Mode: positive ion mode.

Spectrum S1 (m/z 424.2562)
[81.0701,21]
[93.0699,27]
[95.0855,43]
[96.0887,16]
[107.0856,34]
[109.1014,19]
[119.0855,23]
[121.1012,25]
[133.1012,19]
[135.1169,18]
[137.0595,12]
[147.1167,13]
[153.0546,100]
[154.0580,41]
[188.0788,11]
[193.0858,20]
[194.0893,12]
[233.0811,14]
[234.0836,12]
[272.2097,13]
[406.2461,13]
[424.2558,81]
Losses from the precursor: H2O to 406.2461. Fragments with one fitting formula: 153.0546 C8H9O3+, 147.1167 C11H15+, 135.1169 C10H15+, 133.1012 C10H13+, 121.1012 C9H13+, 119.0855 C9H11+, 109.1014 C8H13+, 107.0856 C8H11+, 95.0855 C7H11+, 93.0699 C7H9+, 81.0701 C6H9+. RT = 420 s

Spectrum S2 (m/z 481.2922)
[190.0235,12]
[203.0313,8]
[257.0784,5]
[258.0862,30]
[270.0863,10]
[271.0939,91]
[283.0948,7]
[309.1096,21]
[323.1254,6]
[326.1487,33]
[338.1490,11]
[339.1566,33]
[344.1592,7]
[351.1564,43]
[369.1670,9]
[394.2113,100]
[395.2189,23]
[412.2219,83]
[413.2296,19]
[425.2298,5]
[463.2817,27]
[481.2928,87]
Best ion formula, uncertain: C28H42NaO5+. This ion alone may not settle the call. RT = 428 s.
Peak formulas, by exact mass: 481.2928 C28H42NaO5+ (precursor); 463.2817 C28H40NaO4+ (loss of H2O); 425.2298 C24H34NaO5+ (loss of C4H8); 413.2296 C23H34NaO5+ (loss of C5H8); 412.2219 C23H33NaO5+•; 395.2189 C23H32NaO4+ (loss of C5H10O); 394.2113 C23H31NaO4+•; 369.1670 C20H26NaO5+; 351.1564 C20H24NaO4+; 339.1566 C19H24NaO4+; 338.1490 C19H23NaO4+•; 326.1487 C18H23NaO4+•; 323.1254 C18H20NaO4+; 309.1096 C17H18NaO4+; 283.0948 C15H16NaO4+; 271.0939 C14H16NaO4+; 258.0862 C13H15NaO4+•; 257.0784 C13H14NaO4+; 203.0313 C9H8NaO4+; 190.0235 C8H7NaO4+•

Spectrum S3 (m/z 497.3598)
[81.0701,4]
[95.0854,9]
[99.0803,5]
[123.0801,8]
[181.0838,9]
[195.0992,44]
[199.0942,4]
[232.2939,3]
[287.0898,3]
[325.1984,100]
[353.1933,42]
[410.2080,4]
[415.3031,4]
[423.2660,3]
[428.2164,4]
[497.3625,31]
Fragments with one fitting formula: 123.0801 C8H11O+, 95.0854 C7H11+. RT = 414 s

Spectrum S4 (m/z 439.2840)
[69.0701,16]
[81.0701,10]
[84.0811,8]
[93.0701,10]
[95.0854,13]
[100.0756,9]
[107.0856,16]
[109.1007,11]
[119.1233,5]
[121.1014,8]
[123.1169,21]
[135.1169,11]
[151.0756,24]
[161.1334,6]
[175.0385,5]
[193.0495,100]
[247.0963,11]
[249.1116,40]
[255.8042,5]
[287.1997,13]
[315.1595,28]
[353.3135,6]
Best ion formula, uncertain: C28H39O4+. RT = 419 s.
Peak formulas, by exact mass: 315.1595 C19H23O4+; 287.1997 C19H27O2+; 249.1116 C14H17O4+; 247.0963 C14H15O4+; 193.0495 C10H9O4+; 175.0385 C10H7O3+; 161.1334 C12H17+; 151.0756 C9H11O2+; 135.1169 C10H15+; 123.1169 C9H15+; 121.1014 C9H13+; 109.1007 C8H13+; 107.0856 C8H11+; 95.0854 C7H11+; 93.0701 C7H9+; 81.0701 C6H9+; 69.0701 C5H9+

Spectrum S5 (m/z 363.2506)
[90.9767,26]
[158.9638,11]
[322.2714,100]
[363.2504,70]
Composition C20H36NaO4+; not identified further. This ion alone may not settle the call. Much of the strong signal is not assigned to this ion. RT = 438 s

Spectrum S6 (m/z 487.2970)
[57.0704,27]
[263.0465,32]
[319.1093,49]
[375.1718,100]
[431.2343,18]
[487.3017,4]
[M+H]+ of C29H43O4P; best candidate, uncertain: CC(C)(C)c1cc2c(c(C(C)(C)C)c1)OP(=O)(O)Oc1c(cc(C(C)(C)C)cc1C(C)(C)C)C2. Likely class: Organic phosphoric acids and derivatives. RT = 437 s.
Peak formulas, by exact mass: 487.3017 C29H44O4P+ (precursor); 431.2343 C25H36O4P+ (loss of C4H8); 375.1718 C21H28O4P+; 319.1093 C17H20O4P+; 263.0465 C13H12O4P+; 57.0704 C4H9+
Possible structures for C29H43O4P [M+H]+ (probability): CC(C)(C)c1cc2c(c(C(C)(C)C)c1)OP(=O)(O)Oc1c(cc(C(C)(C)C)cc1C(C)(C)C)C2, p=0.54; CC(C)(C)c1ccc2c(C(C)(C)C)c1Cc1c(C(C)(C)C)ccc(c1C(C)(C)C)OP(=O)(O)O2, p=0.04; COP1(=O)Oc2c(cc(C(C)(C)C)cc2C(C)(C)C)-c2cc(C(C)(C)C)cc(C(C)(C)C)c2O1, p=0.04; CC(C)(C)c1cc2c(c(C(C)(C)C)c1)Cc1c(cc(C(C)(C)C)cc1C(C)(C)C)OP(=O)(O)O2, p=0.04; not listed, p=0.34

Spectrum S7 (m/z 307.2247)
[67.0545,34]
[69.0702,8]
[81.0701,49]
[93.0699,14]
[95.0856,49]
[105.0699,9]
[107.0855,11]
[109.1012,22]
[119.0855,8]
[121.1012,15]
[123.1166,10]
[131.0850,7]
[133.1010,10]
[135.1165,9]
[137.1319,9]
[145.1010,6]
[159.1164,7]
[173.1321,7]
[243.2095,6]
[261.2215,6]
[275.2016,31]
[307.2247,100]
Best ion formula, uncertain: C17H32NaO3+. Possibly formed in the source. RT = 413 s.
Peak formulas, by exact mass: 307.2247 C17H32NaO3+ (precursor); 159.1164 C12H15+; 145.1010 C11H13+; 137.1319 C10H17+; 135.1165 C10H15+; 133.1010 C10H13+; 131.0850 C10H11+; 123.1166 C9H15+; 121.1012 C9H13+; 119.0855 C9H11+; 109.1012 C8H13+; 107.0855 C8H11+; 105.0699 C8H9+; 95.0856 C7H11+; 93.0699 C7H9+; 81.0701 C6H9+; 69.0702 C5H9+; 67.0545 C5H7+

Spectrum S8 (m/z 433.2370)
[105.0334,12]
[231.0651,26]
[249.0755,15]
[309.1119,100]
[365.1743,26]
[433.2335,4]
Likely formula C28H32O4 ([M+H]+, ion C28H33O4+). Likely class: Benzene and substituted derivatives. RT = 426 s.
Peak formulas, by exact mass: 433.2335 C28H33O4+ (precursor); 365.1743 C23H25O4+ (loss of C5H8); 309.1119 C19H17O4+; 231.0651 C13H11O4+; 105.0334 C7H5O+
Possible structures for C28H32O4 [M+H]+ (probability): C=C(C)C(CC=C(C)C)Cc1c(O)c2c(c(C(=O)c3ccccc3)c1O)OC(C)(C)C=C2 (in silico), p=0.04; CC(C)=CCCC(C)=CCc1c(O)c2c(c(C(=O)c3ccccc3)c1O)OC(C)(C)C=C2 (in silico), p=0.04; CC(C)=CCCC(C)=CCc1c(O)c(C(=O)c2ccccc2)c(O)c2c1OC(C)(C)C=C2 (in silico), p=0.03; not listed, p=0.89

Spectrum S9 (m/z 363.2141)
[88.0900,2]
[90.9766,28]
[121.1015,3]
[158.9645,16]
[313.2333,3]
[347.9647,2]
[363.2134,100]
Composition C19H32NaO5+; not identified further. This ion alone may not settle the call. RT = 412 s

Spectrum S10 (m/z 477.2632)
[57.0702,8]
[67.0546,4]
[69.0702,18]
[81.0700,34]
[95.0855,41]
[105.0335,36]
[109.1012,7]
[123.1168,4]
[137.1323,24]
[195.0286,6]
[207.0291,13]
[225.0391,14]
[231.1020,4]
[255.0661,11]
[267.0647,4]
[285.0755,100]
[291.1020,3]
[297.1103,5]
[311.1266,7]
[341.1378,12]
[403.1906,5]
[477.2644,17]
[M+H]+ of C30H36O5; best candidate, uncertain: CC(C)=CCC1=C2OC(O)CC23CC(CC=C(C)C)C(C)(C)C(C(=O)c2ccccc2)(C1=O)C3=O. RT = 430 s.
Peak formulas, by exact mass: 477.2644 C30H37O5+ (precursor); 403.1906 C26H27O4+ (loss of C4H10O); 341.1378 C20H21O5+; 285.0755 C16H13O5+; 267.0647 C16H11O4+; 255.0661 C15H11O4+; 231.1020 C14H15O3+; 207.0291 C10H7O5+; 195.0286 C9H7O5+; 137.1323 C10H17+; 109.1012 C8H13+; 105.0335 C7H5O+; 95.0855 C7H11+; 81.0700 C6H9+; 69.0702 C5H9+; 57.0702 C4H9+
Possible structures for C30H36O5 [M+H]+ (probability): CC(C)=CCC1=C2OC(O)CC23CC(CC=C(C)C)C(C)(C)C(C(=O)c2ccccc2)(C1=O)C3=O, p=0.61; not listed, p=0.39

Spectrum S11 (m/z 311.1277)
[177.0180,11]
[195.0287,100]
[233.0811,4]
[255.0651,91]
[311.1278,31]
Composition C19H19O4+; not identified further. Possibly formed in the source. RT = 421 s.
Peak formulas, by exact mass: 311.1278 C19H19O4+ (precursor); 255.0651 C15H11O4+ (loss of C4H8); 177.0180 C9H5O4+

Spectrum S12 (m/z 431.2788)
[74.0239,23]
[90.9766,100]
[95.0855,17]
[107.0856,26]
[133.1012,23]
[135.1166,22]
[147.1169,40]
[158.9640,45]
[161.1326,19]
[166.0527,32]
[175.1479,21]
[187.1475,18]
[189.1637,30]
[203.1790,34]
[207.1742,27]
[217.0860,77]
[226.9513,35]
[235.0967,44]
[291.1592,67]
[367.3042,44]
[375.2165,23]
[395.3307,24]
Best ion formula, uncertain: C26H39O5+. RT = 415 s.
Peak formulas, by exact mass: 375.2165 C22H31O5+ (loss of C4H8); 291.1592 C17H23O4+; 235.0967 C13H15O4+; 217.0860 C13H13O3+; 207.1742 C14H23O+; 203.1790 C15H23+; 189.1637 C14H21+; 187.1475 C14H19+; 175.1479 C13H19+; 161.1326 C12H17+; 147.1169 C11H15+; 135.1166 C10H15+; 133.1012 C10H13+; 107.0856 C8H11+; 95.0855 C7H11+

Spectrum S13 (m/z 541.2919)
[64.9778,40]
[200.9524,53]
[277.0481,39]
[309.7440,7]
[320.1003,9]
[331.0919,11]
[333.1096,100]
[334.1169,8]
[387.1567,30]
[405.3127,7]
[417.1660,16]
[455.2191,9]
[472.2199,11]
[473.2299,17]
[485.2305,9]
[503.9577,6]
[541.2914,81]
Likely formula C33H42O5 ([M+Na]+, ion C33H42NaO5+). This ion alone may not settle the call. RT = 431 s.
Peak formulas, by exact mass: 541.2914 C33H42NaO5+ (precursor); 485.2305 C29H34NaO5+ (loss of C4H8); 473.2299 C28H34NaO5+ (loss of C5H8); 455.2191 C28H32NaO4+ (loss of C5H10O); 417.1660 C24H26NaO5+; 387.1567 C23H24NaO4+; 333.1096 C19H18NaO4+; 277.0481 C15H10NaO4+

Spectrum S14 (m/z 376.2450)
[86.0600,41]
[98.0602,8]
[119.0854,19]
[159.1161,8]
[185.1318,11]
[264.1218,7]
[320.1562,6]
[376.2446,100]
Fragments with one fitting formula: 119.0854 C9H11+, 98.0602 C5H8NO+, 86.0600 C4H8NO+. RT = 438 s

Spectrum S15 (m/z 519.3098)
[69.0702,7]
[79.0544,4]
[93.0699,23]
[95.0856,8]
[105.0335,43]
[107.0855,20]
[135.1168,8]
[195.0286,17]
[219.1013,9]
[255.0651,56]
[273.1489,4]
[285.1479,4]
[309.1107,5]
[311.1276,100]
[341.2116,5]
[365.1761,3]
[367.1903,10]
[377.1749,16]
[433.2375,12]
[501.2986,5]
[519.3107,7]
Likely formula C33H42O5 ([M+H]+, ion C33H43O5+). RT = 430 s.
Peak formulas, by exact mass: 519.3107 C33H43O5+ (precursor); 501.2986 C33H41O4+ (loss of H2O); 433.2375 C28H33O4+ (loss of C5H10O); 377.1749 C24H25O4+; 367.1903 C23H27O4+; 341.2116 C22H29O3+; 311.1276 C19H19O4+; 255.0651 C15H11O4+; 219.1013 C13H15O3+; 195.0286 C9H7O5+; 135.1168 C10H15+; 107.0855 C8H11+; 105.0335 C7H5O+; 95.0856 C7H11+; 93.0699 C7H9+; 69.0702 C5H9+

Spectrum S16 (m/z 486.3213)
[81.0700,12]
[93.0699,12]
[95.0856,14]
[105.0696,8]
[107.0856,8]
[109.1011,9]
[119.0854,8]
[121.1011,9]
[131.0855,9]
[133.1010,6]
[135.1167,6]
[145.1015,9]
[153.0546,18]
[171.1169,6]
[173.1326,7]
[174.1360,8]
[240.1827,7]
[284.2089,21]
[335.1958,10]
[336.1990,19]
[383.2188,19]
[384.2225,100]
Fragments with one fitting formula: 173.1326 C13H17+, 171.1169 C13H15+, 153.0546 C8H9O3+, 145.1015 C11H13+, 135.1167 C10H15+, 133.1010 C10H13+, 131.0855 C10H11+, 121.1011 C9H13+, 119.0854 C9H11+, 109.1011 C8H13+, 107.0856 C8H11+, 105.0696 C8H9+, 95.0856 C7H11+, 93.0699 C7H9+, 81.0700 C6H9+. RT = 423 s

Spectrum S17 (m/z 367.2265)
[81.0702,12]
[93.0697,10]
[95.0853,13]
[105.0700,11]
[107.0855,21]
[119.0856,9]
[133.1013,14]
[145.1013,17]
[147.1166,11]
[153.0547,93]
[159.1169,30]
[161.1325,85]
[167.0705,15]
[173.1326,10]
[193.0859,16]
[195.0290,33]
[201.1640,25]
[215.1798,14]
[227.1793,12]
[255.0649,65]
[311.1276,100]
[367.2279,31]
Best ion formula, uncertain: C24H31O3+. A better scan would help confirm this. RT = 423 s.
Peak formulas, by exact mass: 367.2279 C24H31O3+ (precursor); 227.1793 C17H23+; 215.1798 C16H23+; 201.1640 C15H21+; 193.0859 C11H13O3+; 173.1326 C13H17+; 167.0705 C9H11O3+; 161.1325 C12H17+; 159.1169 C12H15+; 153.0547 C8H9O3+; 147.1166 C11H15+; 145.1013 C11H13+; 133.1013 C10H13+; 119.0856 C9H11+; 107.0855 C8H11+; 105.0700 C8H9+; 95.0853 C7H11+; 93.0697 C7H9+; 81.0702 C6H9+

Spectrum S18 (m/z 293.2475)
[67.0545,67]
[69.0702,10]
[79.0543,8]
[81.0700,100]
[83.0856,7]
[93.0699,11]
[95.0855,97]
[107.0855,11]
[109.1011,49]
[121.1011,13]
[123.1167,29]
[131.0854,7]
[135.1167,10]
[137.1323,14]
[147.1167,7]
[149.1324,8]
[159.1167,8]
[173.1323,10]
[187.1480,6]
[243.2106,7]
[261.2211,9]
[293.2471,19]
A weak lead: FA 18:3 methyl ester, C19H32O2, [M+H]+. RT = 438 s.
Peak formulas, by exact mass: 293.2471 C19H33O2+ (precursor); 261.2211 C18H29O+ (loss of CH4O); 243.2106 C18H27+ (loss of CH6O2); 159.1167 C12H15+; 149.1324 C11H17+; 147.1167 C11H15+; 137.1323 C10H17+; 135.1167 C10H15+; 131.0854 C10H11+; 123.1167 C9H15+; 121.1011 C9H13+; 109.1011 C8H13+; 107.0855 C8H11+; 95.0855 C7H11+; 93.0699 C7H9+; 83.0856 C6H11+; 81.0700 C6H9+; 79.0543 C6H7+; 69.0702 C5H9+; 67.0545 C5H7+

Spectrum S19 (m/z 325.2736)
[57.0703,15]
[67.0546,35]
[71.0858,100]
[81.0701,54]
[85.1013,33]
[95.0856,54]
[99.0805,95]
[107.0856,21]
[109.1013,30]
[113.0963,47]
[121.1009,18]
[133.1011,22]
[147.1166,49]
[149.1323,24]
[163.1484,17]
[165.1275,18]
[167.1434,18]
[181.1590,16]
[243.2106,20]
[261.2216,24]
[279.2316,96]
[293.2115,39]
Likely formula C20H36O3 ([M+H]+, ion C20H37O3+). Likely class: Fatty Acyls. RT = 411 s.
Peak formulas, by exact mass: 279.2316 C18H31O2+ (loss of C2H6O); 261.2216 C18H29O+ (loss of C2H8O2); 243.2106 C18H27+ (loss of C2H10O3); 181.1590 C12H21O+; 167.1434 C11H19O+; 165.1275 C11H17O+; 163.1484 C12H19+; 149.1323 C11H17+; 147.1166 C11H15+; 133.1011 C10H13+; 121.1009 C9H13+; 113.0963 C7H13O+; 109.1013 C8H13+; 107.0856 C8H11+; 99.0805 C6H11O+; 95.0856 C7H11+; 85.1013 C6H13+; 81.0701 C6H9+; 71.0858 C5H11+; 67.0546 C5H7+; 57.0703 C4H9+

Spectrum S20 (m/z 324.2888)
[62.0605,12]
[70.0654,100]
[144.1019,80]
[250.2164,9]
A weak lead: NAE 18:2, C20H37NO2, [M+H]+. RT = 421 s.
Peak formulas, by exact mass: 250.2164 C16H28NO+ (loss of C4H10O); 144.1019 C7H14NO2+; 70.0654 C4H8N+; 62.0605 C2H8NO+

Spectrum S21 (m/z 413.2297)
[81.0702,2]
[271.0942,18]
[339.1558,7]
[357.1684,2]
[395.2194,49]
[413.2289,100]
Likely formula C23H34O5 ([M+Na]+, ion C23H34NaO5+). RT = 428 s.
Peak formulas, by exact mass: 413.2289 C23H34NaO5+ (precursor); 395.2194 C23H32NaO4+ (loss of H2O); 339.1558 C19H24NaO4+ (loss of C4H10O); 271.0942 C14H16NaO4+

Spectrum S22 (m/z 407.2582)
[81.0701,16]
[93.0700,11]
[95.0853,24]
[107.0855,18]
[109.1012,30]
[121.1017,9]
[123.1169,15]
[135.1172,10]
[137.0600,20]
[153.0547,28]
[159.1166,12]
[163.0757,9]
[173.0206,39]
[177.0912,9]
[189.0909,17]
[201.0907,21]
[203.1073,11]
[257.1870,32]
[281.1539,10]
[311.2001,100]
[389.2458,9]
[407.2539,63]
Fragments with one fitting formula: 159.1166 C12H15+, 153.0547 C8H9O3+, 137.0600 C8H9O2+, 135.1172 C10H15+, 123.1169 C9H15+, 109.1012 C8H13+, 107.0855 C8H11+, 95.0853 C7H11+, 93.0700 C7H9+, 81.0701 C6H9+. RT = 419 s

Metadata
Source given for the study: environmental samples
Acquired on: Q Exactive
Run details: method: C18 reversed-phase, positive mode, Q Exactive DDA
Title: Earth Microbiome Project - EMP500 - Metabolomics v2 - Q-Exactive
